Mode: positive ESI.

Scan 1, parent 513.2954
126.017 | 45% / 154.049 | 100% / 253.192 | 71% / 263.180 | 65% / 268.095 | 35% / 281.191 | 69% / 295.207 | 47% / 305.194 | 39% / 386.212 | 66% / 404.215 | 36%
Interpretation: Formula: undetermined. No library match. Retention time: 25.3 min.

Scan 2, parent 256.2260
55.055 | 38% (C4H7+) / 57.071 | 45% (C4H9+ (C11H21NO2 lost)) / 67.054 | 62% (C5H7+ (C10H23NO2 lost)) / 69.070 | 67% (C5H9+ (C10H21NO2 lost)) / 81.071 | 84% (C6H9+ (C9H21NO2 lost)) / 83.084 | 54% (C6H11+ (C9H19NO2 lost)) / 97.102 | 46% (C7H13+ (C8H17NO2 lost)) / 121.099 | 100% / 123.116 | 57% (C9H15+ (C6H15NO2 lost)) / 139.104 | 32%
Interpretation: Ion formula probably C15H30NO2+. Retention time: 25.6 min.

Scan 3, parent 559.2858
57.069 | 45% (C4H9+) / 67.055 | 20% (C5H7+) / 83.086 | 14% (C6H11+) / 97.099 | 14% (C7H13+) / 98.981 | 13% / 109.099 | 20% (C8H13+) / 155.009 | 32% (C3H8O5P+) / 185.131 | 15% (C14H17+) / 243.229 | 15% (C15H31O2+) / 299.255 | 100% (C18H35O3+)
Interpretation: Ion C24H48O12P+, likely [M+H]+ of C24H47O12P; structure open. Class: Glycerophospholipids. Retention time: 25.1 min.

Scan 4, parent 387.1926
55.056 | 27% / 71.050 | 30% (C4H7O+) / 77.036 | 25% / 83.049 | 82% (C5H7O+) / 98.984 | 10% / 101.059 | 47% (C5H9O2+) / 175.015 | 100% / 231.069 | 18% / 275.070 | 35% / 331.129 | 54% (C17H19N2O5+ (C4H8 lost))
Interpretation: Ion formula probably C21H27N2O5+. Retention time: 25.3 min.

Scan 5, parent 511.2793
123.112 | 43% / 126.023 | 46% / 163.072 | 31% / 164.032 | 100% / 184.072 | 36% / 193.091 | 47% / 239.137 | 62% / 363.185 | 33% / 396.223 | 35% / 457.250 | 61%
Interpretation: Mass differences fit 3 H2O to 457.250. Formula: undetermined. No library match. Retention time: 25.2 min.

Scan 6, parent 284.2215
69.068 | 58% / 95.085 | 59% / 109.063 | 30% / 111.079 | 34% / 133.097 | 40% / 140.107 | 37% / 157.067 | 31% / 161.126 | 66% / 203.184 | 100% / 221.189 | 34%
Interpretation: Composition C16H30NO3+; not identified further. This scan alone may not settle the call. Some main peaks are unassigned, so the spectrum may be mixed. Retention time: 24.9 min.

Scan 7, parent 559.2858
57.069 | 18% (C4H9+) / 69.069 | 19% (C5H9+) / 71.085 | 18% (C5H11+) / 83.083 | 14% / 85.103 | 15% / 95.082 | 26% / 98.984 | 31% (H4O4P+) / 109.100 | 18% (C8H13+) / 155.010 | 35% (C3H8O5P+) / 299.259 | 100% (C18H35O3+)
Interpretation: Ion C24H48O12P+, likely [M+H]+ of C24H47O12P; structure open. Class: Glycerophospholipids. This scan alone may not settle the call. Retention time: 25.1 min.

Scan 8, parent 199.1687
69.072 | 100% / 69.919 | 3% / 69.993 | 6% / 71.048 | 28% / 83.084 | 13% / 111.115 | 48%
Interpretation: Composition C12H23O2+; not identified further. Some main peaks are unassigned, so the spectrum may be mixed. Retention time: 25.3 min.

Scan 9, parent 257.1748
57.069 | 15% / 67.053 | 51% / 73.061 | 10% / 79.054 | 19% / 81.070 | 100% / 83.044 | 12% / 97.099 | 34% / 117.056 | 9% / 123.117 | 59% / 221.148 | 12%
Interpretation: Candidate ion formulas, none certain: C14H25O4+ (score 0.67, explains 64%); C15H21N4+ (score 0.13, explains 64%). The first would be C14H24O4 as [M+H]+. Assuming C14H25O4+: fragment formulas: 123.117 C9H15+, 117.056 C5H9O3+, 81.070 C6H9+, 79.054 C6H7+, 67.053 C5H7+, 57.069 C4H9+. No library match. Retention time: 25.1 min.

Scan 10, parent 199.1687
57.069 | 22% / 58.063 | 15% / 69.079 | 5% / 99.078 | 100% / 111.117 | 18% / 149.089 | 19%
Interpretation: Ion formula probably C12H23O2+. This scan alone may not settle the call. Some main peaks are unassigned, so the spectrum may be mixed. Retention time: 24.9 min.

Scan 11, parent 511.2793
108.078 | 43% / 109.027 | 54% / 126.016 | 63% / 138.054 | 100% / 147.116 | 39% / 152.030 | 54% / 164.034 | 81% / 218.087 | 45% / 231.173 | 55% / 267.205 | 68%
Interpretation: Formula: undetermined. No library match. Retention time: 25.6 min.

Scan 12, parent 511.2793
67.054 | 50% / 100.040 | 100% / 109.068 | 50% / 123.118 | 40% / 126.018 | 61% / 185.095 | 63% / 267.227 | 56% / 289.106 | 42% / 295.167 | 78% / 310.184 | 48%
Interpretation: Low-mass fragments fit 123.118 C9H15+, 100.040 C4H6NO2+. Formula: undetermined. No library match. Retention time: 25.6 min.

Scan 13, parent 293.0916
83.085 | 8% / 93.065 | 3% / 99.044 | 12% (C5H7O2+ (C12H6N2O lost)) / 161.125 | 2% / 177.055 | 3% / 205.071 | 23% / 206.184 | 5% / 233.070 | 100% (C15H9N2O+ (C2H4O2 lost)) / 261.054 | 3%
Interpretation: Ion C17H13N2O3+, likely [M+H]+ of C17H12N2O3; structure open. This scan alone may not settle the call. Retention time: 24.9 min.
Chance of each structure for C17H12N2O3 [M+H]+: Phaitanthrin e, COC(=O)c1c2ccccc2n2c(=O)c3ccccc3[nH]c12 (0.19) | something else (0.81)

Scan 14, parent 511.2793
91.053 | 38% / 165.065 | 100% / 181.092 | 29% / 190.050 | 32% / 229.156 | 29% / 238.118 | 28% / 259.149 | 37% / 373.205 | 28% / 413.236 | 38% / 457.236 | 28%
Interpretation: Formula: undetermined. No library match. Retention time: 25.0 min.

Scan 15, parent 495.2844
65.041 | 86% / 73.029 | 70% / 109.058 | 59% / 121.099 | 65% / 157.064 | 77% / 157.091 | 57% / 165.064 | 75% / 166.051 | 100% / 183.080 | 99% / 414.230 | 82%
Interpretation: Low-mass fragments fit 73.029 C3H5O2+. Formula: undetermined. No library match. Retention time: 25.1 min.

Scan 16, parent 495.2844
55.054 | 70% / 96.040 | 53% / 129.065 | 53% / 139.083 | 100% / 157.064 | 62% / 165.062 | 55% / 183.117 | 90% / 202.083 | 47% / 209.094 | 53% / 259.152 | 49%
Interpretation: Low-mass fragments fit 55.054 C4H7+. Formula: undetermined. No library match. Retention time: 25.7 min.

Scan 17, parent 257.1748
57.072 | 22% / 67.054 | 23% (C5H7+ (C9H18O4 lost)) / 71.084 | 21% (C5H11+ (C9H14O4 lost)) / 81.070 | 100% (C6H9+ (C8H16O4 lost)) / 93.069 | 13% (C7H9+ (C7H16O4 lost)) / 97.062 | 33% / 107.085 | 21% (C8H11+ (C6H14O4 lost)) / 123.115 | 69% / 203.177 | 12% / 225.139 | 15%
Interpretation: Ion formula probably C14H25O4+. This ion alone may not settle the call. Retention time: 24.9 min.

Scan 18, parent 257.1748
55.055 | 11% (C4H7+) / 67.052 | 14% (C5H7+ (C9H18O4 lost)) / 71.085 | 34% (C5H11+ (C9H14O4 lost)) / 81.070 | 100% (C6H9+ (C8H16O4 lost)) / 83.086 | 15% (C6H11+ (C8H14O4 lost)) / 97.101 | 10% (C7H13+ (C7H12O4 lost)) / 121.101 | 18% (C9H13+ (C5H12O4 lost)) / 123.115 | 66% (C9H15+ (C5H10O4 lost)) / 135.080 | 14% (C9H11O+ (C5H14O3 lost)) / 174.061 | 9%
Interpretation: Ion formula probably C14H25O4+. Retention time: 25.3 min.
Chance of each structure for C14H24O4 [M+H]+: CC(C)CCCCCC(=O)OCC1COC(=O)C1 (in silico) (0.10) | something else (0.90)

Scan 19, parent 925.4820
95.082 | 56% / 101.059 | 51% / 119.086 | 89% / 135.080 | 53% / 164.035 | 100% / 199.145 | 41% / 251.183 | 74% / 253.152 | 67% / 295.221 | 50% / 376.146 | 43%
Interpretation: Formula: undetermined. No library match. Retention time: 25.5 min.

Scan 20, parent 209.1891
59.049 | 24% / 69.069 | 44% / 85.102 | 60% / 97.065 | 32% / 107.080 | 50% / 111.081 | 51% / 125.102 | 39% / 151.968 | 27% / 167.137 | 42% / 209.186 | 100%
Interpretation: Low-mass fragments fit 85.102 C6H13+, 69.069 C5H9+, 59.049 C3H7O+. Formula: undetermined. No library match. Retention time: 24.8 min.

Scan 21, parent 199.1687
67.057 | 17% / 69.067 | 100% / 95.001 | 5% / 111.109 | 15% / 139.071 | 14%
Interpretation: Composition C12H23O2+; not identified further. This scan alone may not settle the call. Some main peaks are unassigned, so the spectrum may be mixed. Retention time: 24.8 min.

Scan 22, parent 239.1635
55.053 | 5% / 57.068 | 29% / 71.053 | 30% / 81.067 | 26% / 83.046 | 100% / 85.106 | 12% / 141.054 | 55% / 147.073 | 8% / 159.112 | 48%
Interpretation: Ion formula probably C14H23O3+. This scan alone may not settle the call. Some main peaks are unassigned, so the spectrum may be mixed. Retention time: 25.1 min.

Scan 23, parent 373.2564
107.084 | 53% (C8H11+) / 109.100 | 100% (C8H13+) / 113.057 | 20% / 115.085 | 18% / 123.112 | 22% / 189.161 | 3% / 203.105 | 19% (C13H15O2+ (C7H22O4 lost))
Interpretation: Ion formula probably C20H37O6+. This scan alone may not settle the call. Retention time: 24.8 min.
Chance of each structure: verbalactone, CCCCCC1CC(O)CC(=O)OC(CCCCC)CC(O)CC(=O)O1 as [M+H]+ (0.07) | 4-Hydroxy-10-methyl-2-oxecanone, CC1CCCCCC(O)CC(=O)O1 as [2M+H]+ (0.03) | 4-hydroxy-6-(3-methylbutyl)oxan-2-one, CC(C)CCC1CC(O)CC(=O)O1 as [2M+H]+ (0.03) | something else (0.87)

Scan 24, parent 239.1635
55.055 | 9% (C4H7+ (C10H16O3 lost)) / 69.068 | 100% (C5H9+ (C9H14O3 lost)) / 81.067 | 19% / 83.047 | 32% / 99.038 | 9% / 107.087 | 7% (C8H11+ (C6H12O3 lost)) / 123.118 | 22% (C9H15+ (C5H8O3 lost)) / 129.055 | 27% (C6H9O3+ (C8H14 lost)) / 147.086 | 22% / 197.116 | 13% (C11H17O3+ (C3H6 lost))
Interpretation: Ion C14H23O3+, likely [M+H]+ of C14H22O3; structure open. This scan alone may not settle the call. Retention time: 25.0 min.
Chance of each structure for C14H22O3 [M+H]+: geranyl acetoacetate, CC(=O)CC(=O)OCC=C(C)CCC=C(C)C (0.32) | something else (0.68)

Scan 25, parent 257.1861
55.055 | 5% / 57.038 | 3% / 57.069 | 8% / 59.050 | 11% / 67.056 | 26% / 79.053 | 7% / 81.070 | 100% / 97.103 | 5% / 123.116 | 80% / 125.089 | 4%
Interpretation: Low-mass fragments fit 67.056 C5H7+, 59.050 C3H7O+, 57.069 C4H9+, 55.055 C4H7+. Formula: undetermined. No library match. Retention time: 25.2 min.

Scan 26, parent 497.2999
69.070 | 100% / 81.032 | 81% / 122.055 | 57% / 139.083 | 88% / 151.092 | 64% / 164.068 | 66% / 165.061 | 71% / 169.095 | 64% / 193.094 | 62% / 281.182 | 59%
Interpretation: Low-mass fragments fit 69.070 C5H9+. Formula: undetermined. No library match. Retention time: 25.7 min.

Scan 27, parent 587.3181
71.085 | 33% (C5H11+) / 81.071 | 24% (C6H9+) / 83.085 | 19% (C6H11+) / 97.102 | 14% (C7H13+) / 98.984 | 33% (H4O4P+) / 109.029 | 9% (C6H5O2+) / 123.114 | 9% / 155.008 | 30% / 229.227 | 13% / 327.289 | 100% (C20H39O3+)
Interpretation: Likely the lipid LPI 17:0 (C26H51O12P, [M+H]+). Retention time: 25.7 min.

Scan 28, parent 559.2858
57.034 | 22% (C3H5O+) / 57.070 | 39% (C4H9+) / 71.086 | 29% (C5H11+) / 81.069 | 35% (C6H9+) / 83.089 | 15% / 95.083 | 17% / 109.103 | 36% (C8H13+) / 123.115 | 13% (C9H15+) / 243.231 | 25% (C15H31O2+) / 299.256 | 100% (C18H35O3+)
Interpretation: A weak lead: LPI 15:0, C24H47O12P, [M+H]+. Retention time: 24.8 min.

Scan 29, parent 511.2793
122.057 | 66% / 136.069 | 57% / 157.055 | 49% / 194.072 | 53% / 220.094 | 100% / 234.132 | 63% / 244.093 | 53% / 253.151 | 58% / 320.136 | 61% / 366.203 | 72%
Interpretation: Formula: undetermined. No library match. Retention time: 25.1 min.

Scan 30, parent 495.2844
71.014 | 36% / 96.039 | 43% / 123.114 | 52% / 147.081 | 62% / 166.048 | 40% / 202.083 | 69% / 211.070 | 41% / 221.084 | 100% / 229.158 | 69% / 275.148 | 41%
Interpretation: Low-mass fragments fit 71.014 C3H3O2+. Formula: undetermined. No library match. Retention time: 25.1 min.

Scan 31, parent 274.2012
57.030 | 8% / 57.071 | 28% (C4H9+) / 81.071 | 100% (C6H9+ (C8H19NO4 lost)) / 97.100 | 21% (C7H13+ (C7H15NO4 lost)) / 107.081 | 10% / 117.051 | 17% / 121.104 | 11% / 123.113 | 68% / 180.131 | 8% / 256.260 | 9%
Interpretation: Ion formula probably C14H28NO4+. Retention time: 25.2 min.

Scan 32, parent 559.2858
57.034 | 15% (C3H5O+) / 57.070 | 57% (C4H9+) / 69.071 | 15% (C5H9+) / 71.085 | 50% (C5H11+) / 75.043 | 12% (C3H7O2+) / 95.084 | 19% (C7H11+) / 109.100 | 18% (C8H13+) / 121.103 | 15% (C9H13+) / 153.126 | 18% (C10H17O+) / 299.256 | 100% (C18H35O3+)
Interpretation: A weak lead: LPI 15:0, C24H47O12P, [M+H]+. Retention time: 24.8 min.

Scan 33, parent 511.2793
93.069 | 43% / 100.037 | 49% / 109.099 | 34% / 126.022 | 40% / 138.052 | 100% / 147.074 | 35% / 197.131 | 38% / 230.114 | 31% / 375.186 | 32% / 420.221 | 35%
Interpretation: Formula: undetermined. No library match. Retention time: 25.8 min.

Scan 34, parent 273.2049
55.054 | 63% (C4H7+) / 69.068 | 52% (C5H9+) / 81.069 | 57% (C6H9+ (C9H20O4 lost)) / 93.068 | 62% (C7H9+ (C8H20O4 lost)) / 95.086 | 100% (C7H11+ (C8H18O4 lost)) / 111.042 | 35% / 123.115 | 63% (C9H15+ (C6H14O4 lost)) / 167.103 | 46% / 171.100 | 58% (C9H15O3+ (C6H14O lost)) / 181.121 | 67%
Interpretation: Ion formula probably C15H29O4+. This scan alone may not settle the call. Retention time: 25.0 min.
Chance of each structure for C15H28O4 [M+H]+: 15-hydroxy-4-oxopentadecanoic acid, O=C(O)CCC(=O)CCCCCCCCCCCO (0.11) | something else (0.89)

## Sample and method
Source: Streptomyces sp.
MS platform: 6530A Q-TOF LC/MS
This injection: latitude and longitude as deposited: 26.59 N, 102.03 W
Project: Mexican Actinobacterial Isolates
Repository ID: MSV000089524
